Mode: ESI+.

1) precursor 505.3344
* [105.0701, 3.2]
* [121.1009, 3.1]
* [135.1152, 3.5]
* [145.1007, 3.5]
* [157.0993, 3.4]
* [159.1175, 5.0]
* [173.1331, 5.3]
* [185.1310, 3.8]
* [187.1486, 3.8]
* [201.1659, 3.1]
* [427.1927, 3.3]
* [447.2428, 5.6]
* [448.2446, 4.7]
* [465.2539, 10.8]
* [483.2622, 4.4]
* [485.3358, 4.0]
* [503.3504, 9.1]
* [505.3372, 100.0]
Low-mass fragments fit 173.1331 C13H17+, 159.1175 C12H15+, 105.0701 C8H9+. Retention time: 5.2 min.

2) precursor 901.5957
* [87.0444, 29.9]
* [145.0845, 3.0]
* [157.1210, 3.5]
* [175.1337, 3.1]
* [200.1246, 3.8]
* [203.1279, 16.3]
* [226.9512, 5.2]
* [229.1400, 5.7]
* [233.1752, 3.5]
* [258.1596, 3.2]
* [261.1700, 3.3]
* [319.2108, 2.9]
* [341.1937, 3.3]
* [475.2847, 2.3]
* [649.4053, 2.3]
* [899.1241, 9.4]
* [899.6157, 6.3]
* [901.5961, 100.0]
Low-mass fragments fit 87.0444 C4H7O2+. Retention time: 10.8 min.

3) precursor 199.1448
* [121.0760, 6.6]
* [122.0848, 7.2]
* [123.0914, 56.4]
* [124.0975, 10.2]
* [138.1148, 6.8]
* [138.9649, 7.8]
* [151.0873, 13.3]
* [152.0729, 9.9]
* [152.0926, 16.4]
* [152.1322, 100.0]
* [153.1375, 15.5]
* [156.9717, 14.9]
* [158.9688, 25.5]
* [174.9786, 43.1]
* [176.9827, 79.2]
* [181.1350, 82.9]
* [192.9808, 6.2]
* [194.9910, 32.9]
Best ion formula, uncertain: C10H19N2O2+. Retention time: 0.8 min.
Fragment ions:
  m/z 121.0760 C7H9N2+ loss of C3H10O2
  m/z 123.0914 C7H11N2+ loss of C3H8O2
  m/z 151.0873 C8H11N2O+ loss of C2H8O
  m/z 181.1350 C10H17N2O+ loss of H2O

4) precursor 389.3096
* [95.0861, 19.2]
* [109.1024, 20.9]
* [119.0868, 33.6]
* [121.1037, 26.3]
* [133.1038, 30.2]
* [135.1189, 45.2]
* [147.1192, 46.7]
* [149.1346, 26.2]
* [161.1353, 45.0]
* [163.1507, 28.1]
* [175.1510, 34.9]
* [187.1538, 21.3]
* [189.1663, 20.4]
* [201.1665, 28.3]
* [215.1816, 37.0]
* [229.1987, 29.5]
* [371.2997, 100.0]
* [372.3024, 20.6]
Precursor loses H2O to 371.2997. Low-mass fragments fit 119.0868 C9H11+, 109.1024 C8H13+, 95.0861 C7H11+. Retention time: 7.2 min.

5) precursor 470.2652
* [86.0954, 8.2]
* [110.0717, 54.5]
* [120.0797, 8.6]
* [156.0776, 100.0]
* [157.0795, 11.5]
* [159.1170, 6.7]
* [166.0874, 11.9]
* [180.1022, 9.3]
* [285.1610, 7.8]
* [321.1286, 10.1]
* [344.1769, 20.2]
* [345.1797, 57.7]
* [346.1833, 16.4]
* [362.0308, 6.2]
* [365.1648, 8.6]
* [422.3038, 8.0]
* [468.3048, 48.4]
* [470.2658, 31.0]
Low-mass fragments fit 159.1170 C12H15+. Retention time: 4.2 min.

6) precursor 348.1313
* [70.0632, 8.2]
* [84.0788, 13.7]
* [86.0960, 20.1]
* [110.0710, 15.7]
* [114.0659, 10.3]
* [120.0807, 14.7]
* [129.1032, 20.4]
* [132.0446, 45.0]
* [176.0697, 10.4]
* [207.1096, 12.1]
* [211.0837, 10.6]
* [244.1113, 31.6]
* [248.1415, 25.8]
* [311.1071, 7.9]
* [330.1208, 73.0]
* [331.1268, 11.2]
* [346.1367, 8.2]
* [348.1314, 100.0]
Precursor loses H2O to 330.1208. Low-mass fragments fit 114.0659 C4H8N3O+, 86.0960 C5H12N+. Often a marker: 86.0960 (leucine or isoleucine immonium); isomers are possible. Retention time: 3.0 min.

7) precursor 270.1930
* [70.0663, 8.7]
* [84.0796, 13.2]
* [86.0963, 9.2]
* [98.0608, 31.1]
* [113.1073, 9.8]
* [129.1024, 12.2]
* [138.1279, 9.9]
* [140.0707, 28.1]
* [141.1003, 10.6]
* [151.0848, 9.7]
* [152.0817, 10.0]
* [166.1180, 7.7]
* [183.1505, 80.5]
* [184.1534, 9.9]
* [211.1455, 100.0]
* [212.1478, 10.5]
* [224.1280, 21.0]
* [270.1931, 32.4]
C12H24N5O2+; most likely C12H23N5O2 as [M+H]+. No structure assigned. Retention time: 2.5 min.
Structure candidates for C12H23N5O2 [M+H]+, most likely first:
  cyclo(L-Leu-Arg), CC(C)CC1NC(=O)C(CCCNC(=N)N)NC1=O, p=0.40
  CCC(C)C1NC(=O)C(CCCNC(=N)N)NC1=O (in silico), p=0.04
  not listed, p=0.56
Fragment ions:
  m/z 70.0663 C4H8N+
  m/z 86.0963 C5H12N+ loss of C7H12N4O2
  m/z 98.0608 C5H8NO+ loss of C7H16N4O
  m/z 113.1073 C6H13N2+ loss of C6H11N3O2
  m/z 129.1024 C6H13N2O+ loss of C6H11N3O
  m/z 138.1279 C9H16N+ loss of C3H8N4O2
  m/z 140.0707 C7H10NO2+ loss of C5H14N4
  m/z 152.0817 C7H10N3O+ loss of C5H14N2O
  m/z 183.1505 C10H19N2O+ loss of C2H5N3O
  m/z 211.1455 C11H19N2O2+ loss of CH5N3
  m/z 224.1280 C10H16N4O2+•
  m/z 270.1931 precursor

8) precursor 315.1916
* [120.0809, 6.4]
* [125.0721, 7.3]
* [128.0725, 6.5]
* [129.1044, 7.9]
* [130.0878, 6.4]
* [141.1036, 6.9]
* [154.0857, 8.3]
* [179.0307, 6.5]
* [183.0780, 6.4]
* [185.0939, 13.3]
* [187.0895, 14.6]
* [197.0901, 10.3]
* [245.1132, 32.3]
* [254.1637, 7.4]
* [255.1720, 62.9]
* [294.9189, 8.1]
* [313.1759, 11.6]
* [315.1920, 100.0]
Tentative formulas, best first: C15H27N2O5+ 0.10. Precursor loses C2H4O2 to 255.1720. Low-mass fragments fit 141.1036 C7H13N2O+, 130.0878 C6H12NO2+, 125.0721 C6H9N2O+, 120.0809 C8H10N+. Retention time: 0.9 min.

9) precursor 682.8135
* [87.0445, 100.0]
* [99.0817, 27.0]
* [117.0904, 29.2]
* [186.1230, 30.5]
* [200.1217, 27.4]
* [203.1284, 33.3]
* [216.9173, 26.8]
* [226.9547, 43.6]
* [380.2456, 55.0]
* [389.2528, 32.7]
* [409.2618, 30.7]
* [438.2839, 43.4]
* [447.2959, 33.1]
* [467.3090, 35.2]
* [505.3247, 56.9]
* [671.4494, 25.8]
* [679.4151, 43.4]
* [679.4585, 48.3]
Low-mass fragments fit 99.0817 C6H11O+, 87.0445 C4H7O2+. Retention time: 11.8 min.

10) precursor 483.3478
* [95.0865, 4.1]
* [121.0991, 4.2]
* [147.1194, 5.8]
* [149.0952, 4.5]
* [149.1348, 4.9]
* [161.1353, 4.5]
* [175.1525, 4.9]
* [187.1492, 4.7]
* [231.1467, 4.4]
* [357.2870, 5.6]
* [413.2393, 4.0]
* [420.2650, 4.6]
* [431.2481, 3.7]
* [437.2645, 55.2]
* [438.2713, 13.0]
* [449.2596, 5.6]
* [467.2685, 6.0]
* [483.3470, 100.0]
Low-mass fragments fit 95.0865 C7H11+. Retention time: 6.2 min.

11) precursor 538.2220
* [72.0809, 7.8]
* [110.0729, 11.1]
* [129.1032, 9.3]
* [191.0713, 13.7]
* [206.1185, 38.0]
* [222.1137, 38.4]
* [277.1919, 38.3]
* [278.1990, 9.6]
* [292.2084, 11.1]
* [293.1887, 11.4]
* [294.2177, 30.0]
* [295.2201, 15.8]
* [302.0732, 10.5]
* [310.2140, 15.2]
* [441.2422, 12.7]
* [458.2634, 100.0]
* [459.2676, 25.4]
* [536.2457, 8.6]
C25H36N3O8S+; most likely C25H35N3O8S as [M+H]+. No structure assigned. Retention time: 3.3 min.
Fragment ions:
  m/z 72.0809 C4H10N+
  m/z 129.1032 C6H13N2O+
  m/z 191.0713 C11H11O3+
  m/z 206.1185 C12H16NO2+
  m/z 222.1137 C12H16NO3+
  m/z 277.1919 C16H25N2O2+
  m/z 278.1990 C13H28NO5+
  m/z 294.2177 C16H28N3O2+
  m/z 302.0732 C15H14N2O3S+•
  m/z 310.2140 C16H28N3O3+
  m/z 441.2422 C25H33N2O5+ loss of H3NO3S
  m/z 458.2634 C25H36N3O5+ loss of SO3

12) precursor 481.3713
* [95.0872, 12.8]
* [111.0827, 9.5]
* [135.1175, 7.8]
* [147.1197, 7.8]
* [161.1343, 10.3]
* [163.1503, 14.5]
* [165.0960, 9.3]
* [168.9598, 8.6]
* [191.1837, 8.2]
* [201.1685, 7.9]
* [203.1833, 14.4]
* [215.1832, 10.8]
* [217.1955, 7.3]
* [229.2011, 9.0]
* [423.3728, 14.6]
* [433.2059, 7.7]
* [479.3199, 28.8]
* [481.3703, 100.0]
Low-mass fragments fit 161.1343 C12H17+, 135.1175 C10H15+, 95.0872 C7H11+. Retention time: 7.5 min.

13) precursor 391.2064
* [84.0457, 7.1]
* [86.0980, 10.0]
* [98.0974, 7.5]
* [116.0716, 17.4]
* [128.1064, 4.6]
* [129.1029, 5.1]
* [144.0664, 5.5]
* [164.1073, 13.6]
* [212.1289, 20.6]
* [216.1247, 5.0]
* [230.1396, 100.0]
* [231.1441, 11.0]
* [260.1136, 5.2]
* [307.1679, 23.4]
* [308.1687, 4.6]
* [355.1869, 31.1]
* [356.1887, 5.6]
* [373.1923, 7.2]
C17H31N2O8+; most likely C17H30N2O8 as [M+H]+. No structure assigned. Likely class: Carboxylic acids and derivatives. Retention time: 2.7 min.
Structure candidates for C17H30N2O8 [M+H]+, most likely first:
  CC(C)CC(NCC(=O)C(O)C(O)C(O)CO)C(=O)N1CCCC1C(=O)O (in silico), p=0.17
  CCC(C)C(NCC(=O)C(O)C(O)C(O)CO)C(=O)N1CCCC1C(=O)O (in silico), p=0.03
  not listed, p=0.80
Fragment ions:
  m/z 84.0457 C4H6NO+
  m/z 86.0980 C5H12N+
  m/z 98.0974 C6H12N+
  m/z 116.0716 C5H10NO2+
  m/z 128.1064 C7H14NO+
  m/z 129.1029 C6H13N2O+
  m/z 144.0664 C6H10NO3+
  m/z 164.1073 C10H14NO+
  m/z 212.1289 C11H18NO3+ loss of C6H13NO5
  m/z 216.1247 C10H18NO4+ loss of C7H13NO4
  m/z 230.1396 C11H20NO4+ loss of C6H11NO4
  m/z 260.1136 C11H18NO6+ loss of C6H13NO2
  m/z 307.1679 C16H23N2O4+ loss of CH8O4
  m/z 355.1869 C17H27N2O6+ loss of 2 H2O

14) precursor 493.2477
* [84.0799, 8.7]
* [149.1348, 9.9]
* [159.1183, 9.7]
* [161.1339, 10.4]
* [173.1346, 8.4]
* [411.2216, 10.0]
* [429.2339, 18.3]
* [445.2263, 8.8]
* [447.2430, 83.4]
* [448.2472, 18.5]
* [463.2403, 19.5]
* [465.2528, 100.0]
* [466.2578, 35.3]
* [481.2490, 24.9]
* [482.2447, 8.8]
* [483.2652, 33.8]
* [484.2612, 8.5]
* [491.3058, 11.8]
Precursor loses CO to 465.2528, CH2O2 to 447.2430, CH2O2 + H2O to 429.2339. Low-mass fragments fit 161.1339 C12H17+, 159.1183 C12H15+, 84.0799 C5H10N+. Retention time: 5.2 min.

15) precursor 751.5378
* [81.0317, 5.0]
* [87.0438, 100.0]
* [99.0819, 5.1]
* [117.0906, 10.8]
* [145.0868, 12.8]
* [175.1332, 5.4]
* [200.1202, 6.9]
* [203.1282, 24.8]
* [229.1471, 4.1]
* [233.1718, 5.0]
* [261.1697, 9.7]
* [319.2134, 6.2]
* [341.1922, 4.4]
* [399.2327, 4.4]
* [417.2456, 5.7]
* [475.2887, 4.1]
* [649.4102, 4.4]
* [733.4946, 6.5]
Low-mass fragments fit 99.0819 C6H11O+, 87.0438 C4H7O2+. Retention time: 10.0 min.

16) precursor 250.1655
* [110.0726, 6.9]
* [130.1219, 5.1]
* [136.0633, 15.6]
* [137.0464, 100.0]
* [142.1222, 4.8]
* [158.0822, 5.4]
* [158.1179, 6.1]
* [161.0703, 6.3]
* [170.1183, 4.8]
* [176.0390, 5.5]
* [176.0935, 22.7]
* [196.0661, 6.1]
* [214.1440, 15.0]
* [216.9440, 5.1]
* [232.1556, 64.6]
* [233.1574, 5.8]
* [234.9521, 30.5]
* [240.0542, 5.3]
C11H24NO5+; most likely C11H23NO5 as [M+H]+. No structure assigned. Retention time: 0.8 min.

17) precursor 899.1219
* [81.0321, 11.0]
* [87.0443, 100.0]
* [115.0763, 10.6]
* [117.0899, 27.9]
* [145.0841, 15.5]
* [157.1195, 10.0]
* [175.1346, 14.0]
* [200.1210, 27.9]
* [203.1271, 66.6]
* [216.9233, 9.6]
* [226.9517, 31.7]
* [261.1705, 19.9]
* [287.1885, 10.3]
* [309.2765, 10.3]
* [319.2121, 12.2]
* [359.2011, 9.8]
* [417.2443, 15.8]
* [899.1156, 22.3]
Low-mass fragments fit 87.0443 C4H7O2+. Retention time: 10.8 min.

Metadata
Organism: Mus musculus
Mass spectrometer: maXis
Preparation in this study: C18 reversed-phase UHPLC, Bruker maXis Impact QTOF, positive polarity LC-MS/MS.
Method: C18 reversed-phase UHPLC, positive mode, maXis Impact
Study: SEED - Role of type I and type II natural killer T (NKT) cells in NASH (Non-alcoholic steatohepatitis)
